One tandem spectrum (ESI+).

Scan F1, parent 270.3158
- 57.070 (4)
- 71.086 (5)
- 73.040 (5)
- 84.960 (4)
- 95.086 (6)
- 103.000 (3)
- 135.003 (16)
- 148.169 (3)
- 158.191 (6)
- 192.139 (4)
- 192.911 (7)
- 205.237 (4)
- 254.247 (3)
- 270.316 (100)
The ion is C18H40N+. Retention 5.0 min.

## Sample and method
Sample origin: Homo sapiens
MS platform: Q Exactive
Material: serum
Data set: U19 T1000 Serum Untargeted Metabolomics
Tags: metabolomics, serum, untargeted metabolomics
